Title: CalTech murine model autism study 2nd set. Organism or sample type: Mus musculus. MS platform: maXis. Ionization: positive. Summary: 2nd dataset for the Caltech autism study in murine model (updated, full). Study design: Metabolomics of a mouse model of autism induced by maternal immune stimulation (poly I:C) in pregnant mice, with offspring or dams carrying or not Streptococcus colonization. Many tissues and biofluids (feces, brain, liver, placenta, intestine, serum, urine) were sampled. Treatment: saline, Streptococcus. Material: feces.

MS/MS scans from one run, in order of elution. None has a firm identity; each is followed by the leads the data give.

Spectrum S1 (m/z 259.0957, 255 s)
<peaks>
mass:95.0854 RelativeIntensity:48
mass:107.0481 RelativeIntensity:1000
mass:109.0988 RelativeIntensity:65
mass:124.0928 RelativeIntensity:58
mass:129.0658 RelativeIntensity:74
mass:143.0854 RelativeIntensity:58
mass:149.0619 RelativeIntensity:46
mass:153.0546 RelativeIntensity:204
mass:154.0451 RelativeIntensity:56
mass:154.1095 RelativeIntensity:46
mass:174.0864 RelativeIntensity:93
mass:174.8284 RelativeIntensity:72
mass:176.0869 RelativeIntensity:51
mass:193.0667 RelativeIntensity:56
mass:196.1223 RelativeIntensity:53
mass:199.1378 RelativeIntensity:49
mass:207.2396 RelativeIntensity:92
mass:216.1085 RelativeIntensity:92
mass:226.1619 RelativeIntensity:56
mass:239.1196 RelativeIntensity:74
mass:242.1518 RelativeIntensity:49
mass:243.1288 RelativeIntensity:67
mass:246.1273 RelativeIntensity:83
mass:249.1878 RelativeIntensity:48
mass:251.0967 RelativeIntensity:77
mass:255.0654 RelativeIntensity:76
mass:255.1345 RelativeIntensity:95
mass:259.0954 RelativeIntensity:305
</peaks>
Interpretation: Ion C15H15O4+, likely [M+H]+ of C15H14O4; structure open. (p = 0.78).
Chance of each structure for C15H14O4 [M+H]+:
- Davidigenin, O=C(CCc1ccc(O)cc1)c1ccc(O)cc1O 29%
- methyl 4-[(4-hydroxyphenyl)methoxy]benzoate, COC(=O)c1ccc(OCc2ccc(O)cc2)cc1 3%
- none of these 68%
Assigned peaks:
- 259.0954 = C15H15O4+ (precursor)
- 153.0546 = C8H9O3+
- 143.0854 = C11H11+
- 107.0481 = C7H7O+
- 95.0854 = C7H11+

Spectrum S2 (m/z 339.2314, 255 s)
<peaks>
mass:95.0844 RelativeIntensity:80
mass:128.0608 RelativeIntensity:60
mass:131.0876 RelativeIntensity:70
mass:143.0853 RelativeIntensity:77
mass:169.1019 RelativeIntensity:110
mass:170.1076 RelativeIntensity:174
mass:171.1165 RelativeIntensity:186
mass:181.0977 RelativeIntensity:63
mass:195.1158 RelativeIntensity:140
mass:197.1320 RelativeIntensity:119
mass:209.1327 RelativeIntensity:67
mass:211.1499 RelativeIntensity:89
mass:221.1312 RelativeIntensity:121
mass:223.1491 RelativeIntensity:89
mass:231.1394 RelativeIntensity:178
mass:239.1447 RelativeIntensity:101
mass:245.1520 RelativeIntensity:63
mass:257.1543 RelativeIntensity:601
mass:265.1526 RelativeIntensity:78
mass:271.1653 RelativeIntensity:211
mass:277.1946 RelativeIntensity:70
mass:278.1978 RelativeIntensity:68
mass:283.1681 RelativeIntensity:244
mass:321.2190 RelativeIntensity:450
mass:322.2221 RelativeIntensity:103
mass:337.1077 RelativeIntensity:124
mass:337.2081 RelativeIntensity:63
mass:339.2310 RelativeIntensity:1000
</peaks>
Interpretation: Ion formula probably C23H31O2+.

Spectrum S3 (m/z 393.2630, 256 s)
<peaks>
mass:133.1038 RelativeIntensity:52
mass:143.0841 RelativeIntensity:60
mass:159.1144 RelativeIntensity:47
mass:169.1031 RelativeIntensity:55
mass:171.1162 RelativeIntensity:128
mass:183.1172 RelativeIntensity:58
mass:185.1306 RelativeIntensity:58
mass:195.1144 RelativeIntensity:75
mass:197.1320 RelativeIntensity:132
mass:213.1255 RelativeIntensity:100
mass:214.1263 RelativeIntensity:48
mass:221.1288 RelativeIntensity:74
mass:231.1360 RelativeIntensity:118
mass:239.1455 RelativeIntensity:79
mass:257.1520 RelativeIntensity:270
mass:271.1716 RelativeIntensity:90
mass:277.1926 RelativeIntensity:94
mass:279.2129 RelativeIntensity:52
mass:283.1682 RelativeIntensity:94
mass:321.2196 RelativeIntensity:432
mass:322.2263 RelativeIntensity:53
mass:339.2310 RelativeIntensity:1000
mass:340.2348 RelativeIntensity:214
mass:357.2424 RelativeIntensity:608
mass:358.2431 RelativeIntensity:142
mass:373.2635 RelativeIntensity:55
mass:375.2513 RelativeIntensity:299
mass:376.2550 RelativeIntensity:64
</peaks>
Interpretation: [M+H]+ of C23H36O5; a weak lead is CC(CC(=O)O)C1CCC2C3C(=O)CC4CC(O)CCC4(C)C3CC(O)C12C or something close to it. Class: Steroids and steroid derivatives. (p = 0.51).
Chance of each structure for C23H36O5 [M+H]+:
- CC(CC(=O)O)C1CCC2C3C(=O)CC4CC(O)CCC4(C)C3CC(O)C12C 40%
- 20,22-dihydrodigoxigenin, CC12CCC(O)CC1CCC1C2CC(O)C2(C)C(C3COC(=O)C3)CCC12O 6%
- none of these 54%
Assigned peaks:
- 375.2513 = C23H35O4+ (loss of H2O)
- 357.2424 = C23H33O3+ (loss of 2 H2O)
- 339.2310 = C23H31O2+ (loss of 3 H2O)
- 321.2196 = C23H29O+ (loss of H8O4)
- 231.1360 = C15H19O2+
- 213.1255 = C15H17O+
- 197.1320 = C15H17+
- 171.1162 = C13H15+
- 143.0841 = C11H11+

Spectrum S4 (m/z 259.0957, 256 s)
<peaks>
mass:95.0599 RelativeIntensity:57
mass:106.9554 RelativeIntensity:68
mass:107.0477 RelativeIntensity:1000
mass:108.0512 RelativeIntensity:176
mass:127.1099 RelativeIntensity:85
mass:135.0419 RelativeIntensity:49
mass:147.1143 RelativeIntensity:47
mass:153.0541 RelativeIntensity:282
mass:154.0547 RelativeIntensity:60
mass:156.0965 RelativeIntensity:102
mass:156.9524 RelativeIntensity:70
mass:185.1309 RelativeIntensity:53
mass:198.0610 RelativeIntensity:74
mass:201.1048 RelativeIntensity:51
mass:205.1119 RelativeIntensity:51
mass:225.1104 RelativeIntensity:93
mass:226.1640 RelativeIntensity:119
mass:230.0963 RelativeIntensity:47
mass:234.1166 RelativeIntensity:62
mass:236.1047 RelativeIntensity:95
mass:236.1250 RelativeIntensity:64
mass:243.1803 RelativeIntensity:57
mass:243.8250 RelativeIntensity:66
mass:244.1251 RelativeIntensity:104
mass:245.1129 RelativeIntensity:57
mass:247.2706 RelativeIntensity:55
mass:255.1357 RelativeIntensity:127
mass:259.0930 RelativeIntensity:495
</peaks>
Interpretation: Ion C15H15O4+, likely [M+H]+ of C15H14O4; structure open.

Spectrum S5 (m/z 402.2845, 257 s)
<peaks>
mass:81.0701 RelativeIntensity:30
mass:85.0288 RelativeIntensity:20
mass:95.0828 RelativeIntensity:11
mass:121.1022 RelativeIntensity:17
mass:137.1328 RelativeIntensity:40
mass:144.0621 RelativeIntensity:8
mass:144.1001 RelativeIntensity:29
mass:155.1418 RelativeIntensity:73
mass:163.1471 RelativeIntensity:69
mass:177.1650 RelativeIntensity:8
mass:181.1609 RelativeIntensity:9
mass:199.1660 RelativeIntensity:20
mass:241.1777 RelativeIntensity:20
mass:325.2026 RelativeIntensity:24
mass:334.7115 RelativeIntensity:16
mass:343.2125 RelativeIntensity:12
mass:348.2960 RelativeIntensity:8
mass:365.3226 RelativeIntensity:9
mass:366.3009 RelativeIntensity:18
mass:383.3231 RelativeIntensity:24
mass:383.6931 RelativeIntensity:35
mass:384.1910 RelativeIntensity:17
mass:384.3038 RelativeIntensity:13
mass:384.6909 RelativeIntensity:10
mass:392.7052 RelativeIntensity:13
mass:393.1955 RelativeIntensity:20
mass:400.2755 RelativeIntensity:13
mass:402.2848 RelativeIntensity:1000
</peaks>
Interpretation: Fragments with one fitting formula: 163.1471 C12H19+, 85.0288 C4H5O2+, 81.0701 C6H9+. Tentative formulas, best first: C21H40NO6+ (score 0.21, explains 32%).

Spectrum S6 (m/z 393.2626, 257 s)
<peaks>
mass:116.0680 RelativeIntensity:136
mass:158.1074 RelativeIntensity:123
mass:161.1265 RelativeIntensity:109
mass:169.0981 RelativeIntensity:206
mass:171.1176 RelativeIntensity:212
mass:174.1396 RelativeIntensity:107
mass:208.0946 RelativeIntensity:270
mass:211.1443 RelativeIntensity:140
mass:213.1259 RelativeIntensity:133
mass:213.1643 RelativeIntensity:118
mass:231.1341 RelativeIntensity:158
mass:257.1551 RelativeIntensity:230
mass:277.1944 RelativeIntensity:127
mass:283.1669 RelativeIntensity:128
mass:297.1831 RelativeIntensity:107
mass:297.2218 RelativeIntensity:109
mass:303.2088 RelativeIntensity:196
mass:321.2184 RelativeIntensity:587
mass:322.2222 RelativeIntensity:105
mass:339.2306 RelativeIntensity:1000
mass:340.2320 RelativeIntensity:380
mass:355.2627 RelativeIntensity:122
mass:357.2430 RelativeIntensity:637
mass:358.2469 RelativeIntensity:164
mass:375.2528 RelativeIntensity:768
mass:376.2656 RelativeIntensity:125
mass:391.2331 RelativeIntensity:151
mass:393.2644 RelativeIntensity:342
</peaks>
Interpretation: Composition C23H37O5+; not identified further. A better scan would help confirm this.

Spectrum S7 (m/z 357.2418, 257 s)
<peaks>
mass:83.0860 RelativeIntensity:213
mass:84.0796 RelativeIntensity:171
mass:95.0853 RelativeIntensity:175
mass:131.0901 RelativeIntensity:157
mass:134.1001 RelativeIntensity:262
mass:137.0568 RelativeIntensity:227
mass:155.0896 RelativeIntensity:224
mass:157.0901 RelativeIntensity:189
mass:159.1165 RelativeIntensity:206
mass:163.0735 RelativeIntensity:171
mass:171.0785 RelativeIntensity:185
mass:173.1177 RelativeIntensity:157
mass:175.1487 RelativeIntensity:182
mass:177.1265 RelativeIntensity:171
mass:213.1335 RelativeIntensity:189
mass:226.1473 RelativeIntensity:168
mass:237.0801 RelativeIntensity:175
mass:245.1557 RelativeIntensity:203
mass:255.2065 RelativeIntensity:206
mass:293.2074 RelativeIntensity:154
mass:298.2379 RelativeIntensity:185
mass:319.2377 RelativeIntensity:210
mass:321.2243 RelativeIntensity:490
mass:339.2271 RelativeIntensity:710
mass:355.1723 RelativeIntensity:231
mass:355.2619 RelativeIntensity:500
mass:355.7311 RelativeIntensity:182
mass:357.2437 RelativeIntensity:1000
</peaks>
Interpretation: Fragments with one fitting formula: 159.1165 C12H15+, 95.0853 C7H11+, 83.0860 C6H11+.

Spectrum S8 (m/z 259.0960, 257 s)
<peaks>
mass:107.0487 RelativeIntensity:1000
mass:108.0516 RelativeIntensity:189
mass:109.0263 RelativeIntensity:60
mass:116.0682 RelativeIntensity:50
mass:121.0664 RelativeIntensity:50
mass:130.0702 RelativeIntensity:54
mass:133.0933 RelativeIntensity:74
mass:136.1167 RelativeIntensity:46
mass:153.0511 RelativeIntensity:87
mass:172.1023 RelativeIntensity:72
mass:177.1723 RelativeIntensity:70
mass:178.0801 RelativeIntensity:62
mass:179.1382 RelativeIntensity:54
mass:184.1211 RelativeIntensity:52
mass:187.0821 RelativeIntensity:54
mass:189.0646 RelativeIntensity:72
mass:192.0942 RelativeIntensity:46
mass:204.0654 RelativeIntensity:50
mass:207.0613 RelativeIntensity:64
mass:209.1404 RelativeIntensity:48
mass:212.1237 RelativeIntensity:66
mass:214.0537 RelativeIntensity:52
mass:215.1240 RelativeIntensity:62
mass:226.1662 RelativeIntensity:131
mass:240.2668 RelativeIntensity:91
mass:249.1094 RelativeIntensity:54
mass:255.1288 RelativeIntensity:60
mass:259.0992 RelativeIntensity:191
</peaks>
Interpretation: Ion C15H15O4+, likely [M+H]+ of C15H14O4; structure open. (p = 0.74).
Assigned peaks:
- 107.0487 = C7H7O+

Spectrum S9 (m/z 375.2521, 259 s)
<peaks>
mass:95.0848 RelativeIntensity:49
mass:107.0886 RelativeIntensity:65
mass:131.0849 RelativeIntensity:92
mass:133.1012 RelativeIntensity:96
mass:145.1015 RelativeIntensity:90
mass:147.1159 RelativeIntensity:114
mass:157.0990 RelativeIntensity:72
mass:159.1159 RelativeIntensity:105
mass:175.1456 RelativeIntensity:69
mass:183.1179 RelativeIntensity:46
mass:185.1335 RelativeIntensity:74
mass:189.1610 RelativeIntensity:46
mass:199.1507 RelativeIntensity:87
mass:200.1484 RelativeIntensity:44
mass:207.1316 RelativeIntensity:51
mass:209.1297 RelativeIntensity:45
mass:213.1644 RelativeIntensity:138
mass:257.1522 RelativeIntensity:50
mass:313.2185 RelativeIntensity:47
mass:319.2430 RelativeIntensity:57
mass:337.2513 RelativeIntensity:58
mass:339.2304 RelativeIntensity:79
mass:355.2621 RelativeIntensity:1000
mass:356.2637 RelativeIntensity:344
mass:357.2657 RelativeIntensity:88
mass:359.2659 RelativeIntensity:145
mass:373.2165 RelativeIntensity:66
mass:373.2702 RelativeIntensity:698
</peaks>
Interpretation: Ion formula probably C23H35O4+. Some main peaks are unassigned, so the spectrum may be mixed.

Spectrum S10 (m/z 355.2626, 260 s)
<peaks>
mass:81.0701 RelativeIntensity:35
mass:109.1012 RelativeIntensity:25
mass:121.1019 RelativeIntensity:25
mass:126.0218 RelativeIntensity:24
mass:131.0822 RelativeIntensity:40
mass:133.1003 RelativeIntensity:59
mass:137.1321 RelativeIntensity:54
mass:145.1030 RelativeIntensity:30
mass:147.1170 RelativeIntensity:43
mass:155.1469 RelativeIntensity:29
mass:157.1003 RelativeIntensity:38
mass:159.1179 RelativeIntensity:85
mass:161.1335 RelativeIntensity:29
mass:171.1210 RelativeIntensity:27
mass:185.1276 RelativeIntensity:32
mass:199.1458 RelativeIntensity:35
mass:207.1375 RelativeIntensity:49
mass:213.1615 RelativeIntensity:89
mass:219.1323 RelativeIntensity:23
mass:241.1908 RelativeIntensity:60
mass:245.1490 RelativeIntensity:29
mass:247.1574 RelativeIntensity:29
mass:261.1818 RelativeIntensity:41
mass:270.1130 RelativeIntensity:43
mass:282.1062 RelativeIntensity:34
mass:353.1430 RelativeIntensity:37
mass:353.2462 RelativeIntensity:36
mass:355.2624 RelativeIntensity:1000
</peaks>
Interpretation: Fragments with one fitting formula: 157.1003 C12H13+, 147.1170 C11H15+, 137.1321 C10H17+, 133.1003 C10H13+, 109.1012 C8H13+, 81.0701 C6H9+.

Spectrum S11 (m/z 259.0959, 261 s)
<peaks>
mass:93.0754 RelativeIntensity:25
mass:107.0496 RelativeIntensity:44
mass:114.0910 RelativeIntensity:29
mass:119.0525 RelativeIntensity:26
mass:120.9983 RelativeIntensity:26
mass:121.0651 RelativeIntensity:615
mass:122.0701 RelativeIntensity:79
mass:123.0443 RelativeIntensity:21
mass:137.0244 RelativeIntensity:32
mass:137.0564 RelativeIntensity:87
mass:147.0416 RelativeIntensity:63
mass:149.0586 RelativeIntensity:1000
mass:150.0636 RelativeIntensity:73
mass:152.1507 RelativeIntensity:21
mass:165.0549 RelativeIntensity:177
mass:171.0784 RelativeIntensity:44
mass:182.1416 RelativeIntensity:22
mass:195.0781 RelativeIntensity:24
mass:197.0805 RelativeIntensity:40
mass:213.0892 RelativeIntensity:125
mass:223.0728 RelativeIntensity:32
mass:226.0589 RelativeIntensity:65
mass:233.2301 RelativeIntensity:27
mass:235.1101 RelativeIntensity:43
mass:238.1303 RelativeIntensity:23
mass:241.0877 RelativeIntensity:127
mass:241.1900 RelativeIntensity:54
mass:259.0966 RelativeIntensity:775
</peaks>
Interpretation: [M+H]+ of C15H14O4; best candidate, uncertain: O-Desmethylangolensin, CC(C(=O)c1ccc(O)cc1O)c1ccc(O)cc1. A better scan would help confirm this. (p = 0.53).
Chance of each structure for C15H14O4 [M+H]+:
- O-Desmethylangolensin, CC(C(=O)c1ccc(O)cc1O)c1ccc(O)cc1 53%
- none of these 47%
Assigned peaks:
- 259.0966 = C15H15O4+ (precursor)
- 213.0892 = C14H13O2+ (loss of CH2O2)
- 165.0549 = C9H9O3+ (loss of C6H6O)
- 149.0586 = C9H9O2+
- 121.0651 = C8H9O+
- 107.0496 = C7H7O+

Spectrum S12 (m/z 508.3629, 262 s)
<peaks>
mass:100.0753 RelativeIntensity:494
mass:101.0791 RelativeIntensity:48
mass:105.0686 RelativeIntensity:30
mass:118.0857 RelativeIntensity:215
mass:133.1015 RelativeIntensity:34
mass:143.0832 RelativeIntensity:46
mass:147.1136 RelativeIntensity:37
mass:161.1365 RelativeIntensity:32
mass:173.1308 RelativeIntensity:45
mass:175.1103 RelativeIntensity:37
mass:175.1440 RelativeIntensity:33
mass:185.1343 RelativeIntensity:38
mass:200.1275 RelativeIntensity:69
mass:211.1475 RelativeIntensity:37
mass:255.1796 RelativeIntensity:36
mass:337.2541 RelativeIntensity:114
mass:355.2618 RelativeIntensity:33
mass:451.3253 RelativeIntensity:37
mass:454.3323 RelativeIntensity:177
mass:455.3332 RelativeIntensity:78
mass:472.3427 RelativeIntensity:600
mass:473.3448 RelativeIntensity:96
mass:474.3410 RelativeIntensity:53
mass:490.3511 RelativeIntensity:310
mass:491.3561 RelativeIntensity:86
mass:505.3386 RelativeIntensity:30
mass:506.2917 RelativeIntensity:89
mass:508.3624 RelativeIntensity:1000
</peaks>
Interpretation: Ion C29H50NO6+, likely [M+H]+ of C29H49NO6; structure open. Class: Steroids and steroid derivatives. (p = 0.88).
Assigned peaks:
- 508.3624 = C29H50NO6+ (precursor)
- 490.3511 = C29H48NO5+ (loss of H2O)
- 472.3427 = C29H46NO4+ (loss of 2 H2O)
- 211.1475 = C16H19+
- 200.1275 = C10H18NO3+
- 175.1103 = C12H15O+
- 133.1015 = C10H13+
- 118.0857 = C5H12NO2+
- 105.0686 = C8H9+
- 100.0753 = C5H10NO+

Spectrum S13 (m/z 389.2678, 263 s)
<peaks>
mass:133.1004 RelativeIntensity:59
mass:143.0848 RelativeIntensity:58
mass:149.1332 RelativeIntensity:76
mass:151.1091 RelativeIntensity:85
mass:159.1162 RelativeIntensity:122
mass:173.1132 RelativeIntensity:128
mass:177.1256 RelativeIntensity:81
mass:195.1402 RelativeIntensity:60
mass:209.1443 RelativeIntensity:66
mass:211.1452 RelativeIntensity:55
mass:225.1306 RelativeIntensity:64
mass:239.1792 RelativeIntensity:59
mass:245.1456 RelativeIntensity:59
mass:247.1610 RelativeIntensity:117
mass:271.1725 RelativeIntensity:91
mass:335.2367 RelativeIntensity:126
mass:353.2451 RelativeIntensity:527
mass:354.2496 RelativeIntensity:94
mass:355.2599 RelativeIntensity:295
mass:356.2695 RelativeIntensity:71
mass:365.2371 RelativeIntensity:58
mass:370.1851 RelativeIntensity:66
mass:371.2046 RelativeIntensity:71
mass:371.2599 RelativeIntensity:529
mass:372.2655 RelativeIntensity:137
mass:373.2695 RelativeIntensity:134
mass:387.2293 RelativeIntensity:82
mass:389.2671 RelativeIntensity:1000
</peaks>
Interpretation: Composition C24H37O4+; not identified further. May be an in-source fragment.

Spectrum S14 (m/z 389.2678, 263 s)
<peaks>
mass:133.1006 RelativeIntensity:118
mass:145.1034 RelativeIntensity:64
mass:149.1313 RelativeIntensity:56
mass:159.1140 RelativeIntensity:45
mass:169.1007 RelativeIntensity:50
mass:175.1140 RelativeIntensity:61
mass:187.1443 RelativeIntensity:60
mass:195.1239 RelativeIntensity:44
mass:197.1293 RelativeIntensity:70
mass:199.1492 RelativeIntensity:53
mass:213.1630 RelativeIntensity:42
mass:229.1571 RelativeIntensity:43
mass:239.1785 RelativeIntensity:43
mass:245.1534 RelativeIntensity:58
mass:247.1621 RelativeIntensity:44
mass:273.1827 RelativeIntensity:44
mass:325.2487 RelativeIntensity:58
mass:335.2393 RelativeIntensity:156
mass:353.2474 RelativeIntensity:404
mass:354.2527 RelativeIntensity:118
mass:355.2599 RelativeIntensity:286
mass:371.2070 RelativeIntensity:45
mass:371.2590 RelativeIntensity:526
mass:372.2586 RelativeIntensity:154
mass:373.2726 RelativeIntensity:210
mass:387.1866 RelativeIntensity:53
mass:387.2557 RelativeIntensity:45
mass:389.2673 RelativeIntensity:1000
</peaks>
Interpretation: Composition C24H37O4+; not identified further. A better scan would help confirm this.

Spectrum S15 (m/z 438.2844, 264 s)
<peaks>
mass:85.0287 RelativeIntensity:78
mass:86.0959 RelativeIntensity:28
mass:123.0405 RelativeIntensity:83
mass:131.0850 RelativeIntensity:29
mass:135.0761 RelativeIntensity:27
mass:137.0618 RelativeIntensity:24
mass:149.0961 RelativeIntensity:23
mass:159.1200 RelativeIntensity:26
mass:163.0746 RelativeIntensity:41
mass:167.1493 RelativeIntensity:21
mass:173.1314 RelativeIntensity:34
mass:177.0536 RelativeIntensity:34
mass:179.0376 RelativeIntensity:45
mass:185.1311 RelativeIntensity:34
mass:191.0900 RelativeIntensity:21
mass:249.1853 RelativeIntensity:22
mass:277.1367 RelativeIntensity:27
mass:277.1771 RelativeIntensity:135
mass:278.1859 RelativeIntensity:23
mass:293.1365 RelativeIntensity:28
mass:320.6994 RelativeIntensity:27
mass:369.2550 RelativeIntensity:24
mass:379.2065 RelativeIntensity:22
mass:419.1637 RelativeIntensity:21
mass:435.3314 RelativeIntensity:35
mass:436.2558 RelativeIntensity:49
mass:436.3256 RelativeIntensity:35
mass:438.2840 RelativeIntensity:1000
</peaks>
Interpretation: Ion formula probably C24H40NO6+. A better scan would help confirm this.

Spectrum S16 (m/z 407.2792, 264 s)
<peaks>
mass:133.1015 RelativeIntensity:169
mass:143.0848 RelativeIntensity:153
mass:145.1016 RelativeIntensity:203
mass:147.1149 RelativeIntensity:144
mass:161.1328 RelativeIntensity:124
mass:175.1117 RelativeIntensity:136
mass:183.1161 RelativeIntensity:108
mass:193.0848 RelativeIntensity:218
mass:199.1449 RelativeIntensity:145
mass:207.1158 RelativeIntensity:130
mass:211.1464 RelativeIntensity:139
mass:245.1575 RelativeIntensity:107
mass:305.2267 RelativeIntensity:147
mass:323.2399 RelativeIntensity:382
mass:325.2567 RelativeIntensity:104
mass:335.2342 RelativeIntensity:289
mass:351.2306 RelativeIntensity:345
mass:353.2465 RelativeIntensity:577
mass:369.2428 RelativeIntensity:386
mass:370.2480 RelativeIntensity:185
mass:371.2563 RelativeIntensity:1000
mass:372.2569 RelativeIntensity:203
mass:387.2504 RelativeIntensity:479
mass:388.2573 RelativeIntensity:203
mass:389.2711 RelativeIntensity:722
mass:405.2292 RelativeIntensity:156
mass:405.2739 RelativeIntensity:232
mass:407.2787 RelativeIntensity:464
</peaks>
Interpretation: Ion C24H39O5+, likely [M+H]+ of C24H38O5; structure open. Class: Steroids and steroid derivatives. (p = 0.84).
Assigned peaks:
- 407.2787 = C24H39O5+ (precursor)
- 388.2573 = C24H36O4+•
- 371.2563 = C24H35O3+ (loss of 2 H2O)
- 353.2465 = C24H33O2+ (loss of 3 H2O)
- 335.2342 = C24H31O+ (loss of H8O4)
- 305.2267 = C23H29+
- 211.1464 = C16H19+
- 207.1158 = C16H15+
- 193.0848 = C11H13O3+
- 183.1161 = C14H15+
- 175.1117 = C12H15O+
- 161.1328 = C12H17+
- 145.1016 = C11H13+
- 143.0848 = C11H11+
- 133.1015 = C10H13+

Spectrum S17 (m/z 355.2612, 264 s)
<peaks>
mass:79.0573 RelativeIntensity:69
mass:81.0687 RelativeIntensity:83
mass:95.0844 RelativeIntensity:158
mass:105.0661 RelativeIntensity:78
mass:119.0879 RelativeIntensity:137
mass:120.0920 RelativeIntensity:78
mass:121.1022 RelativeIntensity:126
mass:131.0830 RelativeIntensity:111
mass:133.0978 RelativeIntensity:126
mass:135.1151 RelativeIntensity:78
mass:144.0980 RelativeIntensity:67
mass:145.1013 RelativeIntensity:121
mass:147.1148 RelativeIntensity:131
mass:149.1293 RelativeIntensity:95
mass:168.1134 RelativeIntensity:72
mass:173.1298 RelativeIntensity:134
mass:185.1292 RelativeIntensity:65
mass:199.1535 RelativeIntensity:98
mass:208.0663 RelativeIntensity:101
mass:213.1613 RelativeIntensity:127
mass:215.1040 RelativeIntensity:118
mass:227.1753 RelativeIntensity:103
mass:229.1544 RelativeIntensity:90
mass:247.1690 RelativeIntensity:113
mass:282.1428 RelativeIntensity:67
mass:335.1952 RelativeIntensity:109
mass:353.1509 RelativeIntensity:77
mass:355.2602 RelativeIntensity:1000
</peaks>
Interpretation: Composition C24H35O2+; not identified further. A better scan would help confirm this.

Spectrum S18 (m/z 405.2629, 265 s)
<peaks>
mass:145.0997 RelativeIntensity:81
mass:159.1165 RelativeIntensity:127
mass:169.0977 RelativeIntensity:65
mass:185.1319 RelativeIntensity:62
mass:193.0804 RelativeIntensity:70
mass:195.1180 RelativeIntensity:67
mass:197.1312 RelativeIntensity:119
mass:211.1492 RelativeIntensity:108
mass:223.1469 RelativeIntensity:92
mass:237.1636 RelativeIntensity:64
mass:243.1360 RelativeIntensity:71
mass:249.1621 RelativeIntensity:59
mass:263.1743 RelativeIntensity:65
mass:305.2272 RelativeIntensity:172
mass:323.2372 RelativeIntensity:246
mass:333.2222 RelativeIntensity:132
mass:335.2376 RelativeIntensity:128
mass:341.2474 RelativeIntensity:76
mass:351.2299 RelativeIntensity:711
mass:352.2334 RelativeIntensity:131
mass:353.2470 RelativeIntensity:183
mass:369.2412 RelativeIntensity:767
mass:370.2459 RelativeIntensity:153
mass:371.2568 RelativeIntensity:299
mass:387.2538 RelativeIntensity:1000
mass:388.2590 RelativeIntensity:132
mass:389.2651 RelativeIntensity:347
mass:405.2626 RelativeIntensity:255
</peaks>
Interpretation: Ion C24H37O5+, likely [M+H]+ of C24H36O5; structure open.

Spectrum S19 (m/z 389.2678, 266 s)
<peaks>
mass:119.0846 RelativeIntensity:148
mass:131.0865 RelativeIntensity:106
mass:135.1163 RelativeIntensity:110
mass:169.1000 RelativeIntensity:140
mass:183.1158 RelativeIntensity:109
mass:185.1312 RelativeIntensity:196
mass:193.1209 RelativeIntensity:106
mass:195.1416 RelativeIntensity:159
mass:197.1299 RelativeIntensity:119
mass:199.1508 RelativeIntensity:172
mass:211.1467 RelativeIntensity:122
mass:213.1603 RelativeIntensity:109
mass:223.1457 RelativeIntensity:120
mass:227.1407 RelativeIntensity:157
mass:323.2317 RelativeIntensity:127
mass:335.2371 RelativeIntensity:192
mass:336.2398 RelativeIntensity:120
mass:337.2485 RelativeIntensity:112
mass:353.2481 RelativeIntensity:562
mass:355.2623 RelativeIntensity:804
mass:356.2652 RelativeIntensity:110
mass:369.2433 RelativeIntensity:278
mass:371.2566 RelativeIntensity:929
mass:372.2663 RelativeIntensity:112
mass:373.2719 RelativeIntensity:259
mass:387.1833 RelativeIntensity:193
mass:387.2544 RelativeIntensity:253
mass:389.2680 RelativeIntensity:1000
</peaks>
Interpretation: Composition C24H37O4+; not identified further. A better scan would help confirm this.
